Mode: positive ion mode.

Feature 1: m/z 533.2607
533.2546 ... 100
515.2438 ... 77 (C33H31N4O2+ loss of H2O)
516.2469 ... 36
500.2207 ... 12
505.2594 ... 9 (C32H33N4O2+ loss of CO)
501.2241 ... 8 (C32H29N4O2+ loss of CH4O)
487.2480 ... 8 (C32H31N4O+ loss of CH2O2)
486.2040 ... 5
506.2641 ... 5
517.2495 ... 5
471.1777 ... 5 (C30H23N4O2+ loss of C3H10O)
471.2557 ... 4 (C32H31N4+ loss of CH2O3)
476.2234 ... 4 (C32H30NO3+ loss of CH3N3)
250.1823 ... 4 (C15H24NO2+)
456.2318 ... 3
518.2335 ... 3
459.2534 ... 3 (C31H31N4+ loss of C2H2O3)
489.2361 ... 3
485.1981 ... 3
252.1617 ... 3
245.1166 ... 3
477.2423 ... 3
502.2279 ... 3
458.2546 ... 3
477.2595 ... 3
477.2691 ... 2
499.2179 ... 2
488.2542 ... 2
519.2339 ... 2
446.2445 ... 2
490.2476 ... 2
472.2224 ... 2
263.1299 ... 2
311.2542 ... 2
444.2231 ... 2
462.2034 ... 2
ID: C33H33N4O3+; most likely C33H32N4O3 as [M+H]+. No structure assigned. This scan alone may not settle the call. Elutes at 612 s.

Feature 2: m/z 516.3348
516.3302 ... 100 (precursor)
239.2377 ... 24 (C16H31O+)
301.2198 ... 18 (C20H29O2+)
257.2447 ... 17 (C16H33O2+)
248.1265 ... 14
240.2432 ... 11
143.0126 ... 9
302.2215 ... 9
109.1035 ... 8
202.1219 ... 8
456.3055 ... 7 (C26H43NNaO4+ loss of C2H4O2)
258.2532 ... 7
203.1120 ... 6
344.1840 ... 6 (C18H27NNaO4+)
276.2594 ... 6
220.1293 ... 6 (C11H19NNaO2+)
329.2136 ... 6 (C21H29O3+)
159.1106 ... 6
221.2230 ... 6
266.1339 ... 5 (C12H21NNaO4+)
513.3253 ... 5
169.1938 ... 5 (C12H25+)
140.1058 ... 5
457.3158 ... 5
143.0896 ... 5
261.1096 ... 5
95.0892 ... 5
192.1367 ... 5
231.1275 ... 5
129.9534 ... 4
133.0982 ... 4
175.1055 ... 4
205.1205 ... 4
292.1566 ... 4 (C16H22NO4+)
177.1205 ... 4
230.1138 ... 4 (C12H17NNaO2+)
ID: Tentative composition C28H47NNaO6+. This scan alone may not settle the call. Elutes at 612 s.

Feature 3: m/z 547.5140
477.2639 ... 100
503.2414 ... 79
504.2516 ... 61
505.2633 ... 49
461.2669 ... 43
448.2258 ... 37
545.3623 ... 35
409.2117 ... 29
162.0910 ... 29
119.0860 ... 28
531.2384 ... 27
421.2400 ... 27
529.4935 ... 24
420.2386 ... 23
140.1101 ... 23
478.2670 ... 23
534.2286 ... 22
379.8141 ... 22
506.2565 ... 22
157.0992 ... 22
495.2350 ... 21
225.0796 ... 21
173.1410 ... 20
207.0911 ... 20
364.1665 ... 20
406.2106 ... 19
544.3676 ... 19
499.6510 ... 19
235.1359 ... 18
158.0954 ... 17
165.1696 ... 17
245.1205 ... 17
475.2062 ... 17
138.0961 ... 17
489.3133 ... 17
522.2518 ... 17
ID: Tentative composition C36H67O3+. Another ion of the same compound would help confirm this. Some main peaks are unassigned, so the spectrum may be mixed. Elutes at 618 s.

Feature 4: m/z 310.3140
310.3106 ... 100 (precursor)
256.2639 ... 33 (C16H34NO+ loss of C4H6)
142.1242 ... 6 (C8H16NO+)
156.1333 ... 5
271.2618 ... 4
137.1300 ... 4
144.1389 ... 4 (C8H18NO+)
238.9015 ... 4
231.1635 ... 3
128.1040 ... 3
280.1833 ... 3
114.0903 ... 3 (C6H12NO+)
115.1322 ... 3
257.2625 ... 3
254.2496 ... 3 (C16H32NO+ loss of C4H8)
130.1179 ... 3
158.1540 ... 2 (C9H20NO+)
116.1054 ... 2 (C6H14NO+)
170.1568 ... 2
ID: Tentative composition C20H40NO+. This scan alone may not settle the call. Elutes at 642 s.

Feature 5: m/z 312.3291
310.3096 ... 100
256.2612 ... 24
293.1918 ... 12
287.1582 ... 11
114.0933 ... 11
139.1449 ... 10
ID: Tentative composition C20H42NO+. This scan alone may not settle the call. Elutes at 644 s.

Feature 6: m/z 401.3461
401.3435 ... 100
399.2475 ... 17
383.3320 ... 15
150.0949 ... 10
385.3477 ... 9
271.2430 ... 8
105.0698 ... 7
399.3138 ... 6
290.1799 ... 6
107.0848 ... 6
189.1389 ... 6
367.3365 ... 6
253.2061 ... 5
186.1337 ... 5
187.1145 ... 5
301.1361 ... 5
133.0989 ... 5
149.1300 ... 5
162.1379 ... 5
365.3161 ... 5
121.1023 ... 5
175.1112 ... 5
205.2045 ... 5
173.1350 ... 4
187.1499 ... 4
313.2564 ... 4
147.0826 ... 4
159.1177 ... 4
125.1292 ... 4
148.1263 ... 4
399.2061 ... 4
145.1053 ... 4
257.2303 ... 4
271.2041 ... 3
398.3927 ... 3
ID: Tentative composition C27H45O2+. This scan alone may not settle the call. Elutes at 654 s.

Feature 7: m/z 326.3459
326.3422 ... 100 (precursor)
256.2635 ... 22 (C16H34NO+ loss of C5H10)
257.2650 ... 2
102.0919 ... 2 (C5H12NO+)
158.1503 ... 2
324.3266 ... 1
177.0223 ... 1
191.1978 ... 1
243.1037 ... 1
178.8581 ... 1
116.1069 ... 1
144.1382 ... 1
173.1675 ... 1
289.2974 ... 1
130.1184 ... 1
ID: C21H44NO+; most likely C21H43NO as [M+H]+. No structure assigned. Elutes at 661 s.
Possible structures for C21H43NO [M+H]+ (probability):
  amylamine-C16:0, CCCCCCCCCCCCCCCC(=O)NCCCCC, p=0.16
  N-(3-methylbutyl)hexadecanamide, CCCCCCCCCCCCCCCC(=O)NCCC(C)C, p=0.10
  CCCCCCCCCCCCCCCC(=O)NCC(C)CC (in silico), p=0.06
  none of these, p=0.68

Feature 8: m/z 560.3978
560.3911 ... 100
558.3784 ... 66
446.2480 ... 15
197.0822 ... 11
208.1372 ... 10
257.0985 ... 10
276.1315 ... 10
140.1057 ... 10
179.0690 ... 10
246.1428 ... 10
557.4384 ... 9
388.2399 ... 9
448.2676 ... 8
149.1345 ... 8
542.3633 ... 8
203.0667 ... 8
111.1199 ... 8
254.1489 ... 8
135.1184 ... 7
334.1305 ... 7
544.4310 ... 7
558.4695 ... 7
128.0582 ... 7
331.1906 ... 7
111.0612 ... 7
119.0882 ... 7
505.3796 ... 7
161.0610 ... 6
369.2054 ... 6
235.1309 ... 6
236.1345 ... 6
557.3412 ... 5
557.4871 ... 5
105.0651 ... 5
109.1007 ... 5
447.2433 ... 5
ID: Tentative composition C31H55NNaO6+. This scan alone may not settle the call. Elutes at 670 s.

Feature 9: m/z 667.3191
667.3129 ... 100 (precursor)
580.3052 ... 52
140.1081 ... 34 (C8H14NO+)
551.2655 ... 31 (C33H35N4O4+)
507.2763 ... 22
581.3084 ... 20
493.2603 ... 18
392.2177 ... 15
506.2673 ... 11
494.2624 ... 10
503.2387 ... 10
561.2504 ... 10 (C34H33N4O4+)
552.2641 ... 10
663.4479 ... 10
665.4709 ... 9
535.2964 ... 9
609.1797 ... 9
563.2498 ... 9
620.3831 ... 9
664.4672 ... 9
278.2180 ... 8
507.3497 ... 8
131.1193 ... 8 (C6H15N2O+)
562.2599 ... 8
259.2060 ... 8 (C18H27O+)
566.2933 ... 8 (C36H40NO5+)
333.1321 ... 8
491.2255 ... 8
342.1740 ... 7
522.1294 ... 7
579.2958 ... 7 (C35H39N4O4+ loss of C3H4O3)
502.2394 ... 7
553.2826 ... 7 (C33H37N4O4+)
565.2769 ... 7 (C34H37N4O4+)
393.2312 ... 7
167.1078 ... 7 (C10H15O2+)
ID: C38H43N4O7+; most likely C38H42N4O7 as [M+H]+. No structure assigned. This scan alone may not settle the call. Elutes at 673 s.
Possible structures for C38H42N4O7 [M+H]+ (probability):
  C=Cc1c(C)c2cc3nc(c4c5nc(cc6[nH]c(cc1[nH]2)c(C)c6CC)C(C)=C5C(=O)OC4(O)C(=O)OCC)C(CCC(=O)OCC)C3C, p=0.32
  COC(=O)CCC1=C(C)C2=NC1=CC1=NC(=Cc3[nH]c(c(=C(C)O)c3C)=CC3=NC(=C2)C(CCC(=O)OC)=C3C)C(C)=C1CCC(=O)OC, p=0.04
  CCOC(=O)CC(O)=c1c(C)c2[nH]c1=CC1=NC(=CC3=NC(=CC4=NC(=C2)C(C)=C4CCC(=O)OC)C(CCC(=O)OC)=C3C)C(C)=C1C, p=0.03
  none of these, p=0.61

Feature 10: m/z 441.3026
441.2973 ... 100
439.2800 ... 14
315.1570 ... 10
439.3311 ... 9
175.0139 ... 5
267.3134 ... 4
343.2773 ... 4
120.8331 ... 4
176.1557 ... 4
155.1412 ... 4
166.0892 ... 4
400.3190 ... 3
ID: Tentative composition C26H42NaO4+. Another ion of the same compound would help confirm this. Elutes at 697 s.

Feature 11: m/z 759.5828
759.5756 ... 100 (precursor)
647.4454 ... 21 (C36H64NaO8+)
757.4919 ... 12
149.0959 ... 12 (C10H13O+)
606.4840 ... 11
757.4050 ... 9
158.1197 ... 9
701.4886 ... 9 (C40H70NaO8+ loss of C4H10)
136.1145 ... 8
146.9966 ... 8
472.3828 ... 8
185.0201 ... 7
207.1488 ... 7
279.1407 ... 7
163.1122 ... 7 (C11H15O+)
648.4545 ... 7
757.6808 ... 6
739.3910 ... 6
181.0521 ... 6
535.3253 ... 6 (C28H48NaO8+)
224.1181 ... 6
213.0951 ... 6 (C7H17O7+)
448.3413 ... 5
756.5245 ... 5
305.0999 ... 5
146.1177 ... 5
500.4057 ... 5
ID: Tentative composition C44H80NaO8+. This scan alone may not settle the call. Elutes at 697 s.

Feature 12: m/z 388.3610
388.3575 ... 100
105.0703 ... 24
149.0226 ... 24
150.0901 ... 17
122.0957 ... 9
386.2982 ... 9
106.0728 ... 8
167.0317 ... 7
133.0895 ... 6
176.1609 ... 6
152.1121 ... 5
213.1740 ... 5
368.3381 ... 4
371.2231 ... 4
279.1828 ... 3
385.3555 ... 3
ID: Tentative composition C26H46NO+. This scan alone may not settle the call. Elutes at 704 s.

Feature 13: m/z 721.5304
721.5222 ... 100 (precursor)
396.1895 ... 31
717.5745 ... 6
121.0605 ... 6
140.1045 ... 6
203.1761 ... 6
392.2101 ... 5
719.4881 ... 5
719.3925 ... 5
323.1492 ... 5
718.5516 ... 4
115.0558 ... 4 (C9H7+)
123.0776 ... 4 (C6H12NaO+)
706.3301 ... 4
277.1473 ... 4
199.1690 ... 3 (C12H23O2+)
378.1905 ... 3
406.2617 ... 3
620.4029 ... 3
305.2221 ... 3
158.1208 ... 3
190.1448 ... 3
241.1935 ... 3
595.3881 ... 3 (C31H56NaO9+)
ID: Tentative composition C40H74NaO9+. Another ion of the same compound would help confirm this. Elutes at 704 s.

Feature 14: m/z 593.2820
593.2758 ... 100 (precursor)
503.2449 ... 57 (C32H31N4O2+ loss of C3H6O3)
590.4471 ... 32
591.3884 ... 26
549.2850 ... 25 (C34H37N4O3+ loss of CO2)
504.2457 ... 18
550.2955 ... 10
591.4470 ... 10
488.2185 ... 8
589.4419 ... 8
420.2281 ... 7
475.2494 ... 7
422.2390 ... 6 (C25H32N3O3+)
421.2420 ... 6
505.2439 ... 6
565.2771 ... 5 (C34H37N4O4+ loss of CO)
156.0778 ... 5 (C6H10N3O2+)
492.2131 ... 5
481.2747 ... 5 (C33H37O3+)
591.5196 ... 5
477.2006 ... 4
521.2519 ... 4 (C32H33N4O3+ loss of C3H4O2)
213.0760 ... 4
591.5549 ... 4
477.2394 ... 4
566.2986 ... 4
452.2276 ... 4 (C30H30NO3+)
461.2398 ... 4 (C28H33N2O4+)
173.0793 ... 4
521.2905 ... 4 (C33H37N4O2+ loss of C2O3)
493.2634 ... 3 (C31H33N4O2+)
537.2813 ... 3
501.2234 ... 3
478.2522 ... 3 (C31H32N3O2+)
538.2314 ... 3 (C32H32N3O5+ loss of C3H5N)
139.0783 ... 3
ID: Tentative composition C35H37N4O5+. Elutes at 707 s.
Possible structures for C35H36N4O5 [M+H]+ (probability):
  C=Cc1c(C)c2cc3nc(c4c5[nH]c(cc6nc(cc1[nH]2)C(C)=C6CC)c(C)c5C(=O)OC4=O)C(CCC(=O)OCC)C3C (in silico), p=0.10
  none of these, p=0.90

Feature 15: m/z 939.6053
939.5955 ... 100 (precursor)
523.4162 ... 5
415.1759 ... 4
471.2364 ... 4
519.4002 ... 4
935.6429 ... 3
219.1751 ... 2 (C15H23O+)
528.3090 ... 2
937.5203 ... 2
937.6302 ... 2
563.2422 ... 2
521.4178 ... 2
416.1789 ... 2
520.3618 ... 2
661.4030 ... 2
658.2278 ... 2
936.6398 ... 2
641.2128 ... 2
529.3069 ... 1
806.5051 ... 1
417.1770 ... 1
517.3627 ... 1
937.6844 ... 1
662.4082 ... 1
676.3677 ... 1
473.2458 ... 1
520.4089 ... 1
935.5632 ... 1
183.0505 ... 1 (C5H11O7+)
211.1087 ... 1 (C13H16NaO+)
522.4234 ... 1
615.2291 ... 1
621.3119 ... 1
393.9748 ... 1
732.3970 ... 1
475.2573 ... 1
ID: C56H84NaO10+; most likely C56H84O10 as [M+Na]+. No structure assigned. This scan alone may not settle the call. Elutes at 712 s.
Possible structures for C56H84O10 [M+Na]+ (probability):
  CC(C)(C)c1cc(CCC(=O)OCC(CO)(COC(=O)CCc2cc(C(C)(C)C)c(O)c(C(C)(C)C)c2)COC(=O)CCc2cc(C(C)(C)C)c(O)c(C(C)(C)C)c2)cc(C(C)(C)C)c1O, p=0.31
  COCC(COC(=O)CCc1cc(C(C)C)c(O)c(C(C)(C)C)c1)(COC(=O)CCc1cc(C(C)(C)C)c(O)c(C(C)(C)C)c1)COC(=O)CCc1cc(C(C)(C)C)c(O)c(C(C)(C)C)c1, p=0.05
  none of these, p=0.64

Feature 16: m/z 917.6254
749.4241 ... 100 (C44H61O10+)
527.3004 ... 95 (C31H43O7+)
415.1760 ... 83 (C23H27O7+)
471.2380 ... 69 (C27H35O7+)
693.3636 ... 50 (C40H53O10+)
750.4286 ... 42
528.3026 ... 26
472.2411 ... 24
694.3662 ... 24
416.1786 ... 22
805.4900 ... 18 (C48H69O10+)
625.2243 ... 18
563.2277 ... 17 (C32H35O9+)
731.4172 ... 15 (C44H59O9+)
917.6316 ... 14
583.3657 ... 14 (C35H51O7+)
219.1739 ... 14 (C15H23O+)
806.4944 ... 13
732.4112 ... 13
751.4324 ... 13
619.2870 ... 13 (C36H43O9+)
675.3530 ... 13 (C40H51O9+)
637.3005 ... 13 (C36H45O10+)
149.0607 ... 9 (C9H9O2+)
267.1245 ... 9 (C14H19O5+)
417.1830 ... 9
564.2277 ... 8
581.2366 ... 8 (C32H37O10+)
163.1089 ... 8
259.1709 ... 8 (C17H23O2+)
807.4944 ... 8
676.3597 ... 7
639.4258 ... 7 (C39H59O7+)
593.1990 ... 7
441.3018 ... 7
365.2005 ... 7
ID: Tentatively CC(C)(C)c1cc(CCC(=O)OCC(CO)(COC(=O)CCc2cc(C(C)(C)C)c(O)c(C(C)(C)C)c2)COC(=O)CCc2cc(C(C)(C)C)c(O)c(C(C)(C)C)c2)cc(C(C)(C)C)c1O (C56H84O10, [M+H]+). Elutes at 713 s.
Possible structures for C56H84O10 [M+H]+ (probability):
  CC(C)(C)c1cc(CCC(=O)OCC(CO)(COC(=O)CCc2cc(C(C)(C)C)c(O)c(C(C)(C)C)c2)COC(=O)CCc2cc(C(C)(C)C)c(O)c(C(C)(C)C)c2)cc(C(C)(C)C)c1O, p=0.65
  none of these, p=0.35

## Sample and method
Species: Cyanobacteria
Acquired on: maXis
Preparation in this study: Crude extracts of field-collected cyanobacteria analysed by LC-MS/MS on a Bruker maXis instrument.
Run details: material: field-collected marine cyanobacteria crude extract; method: maXis LC-MS/MS
Title: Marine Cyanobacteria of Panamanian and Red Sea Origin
Keywords: cyanobacteria
Accession: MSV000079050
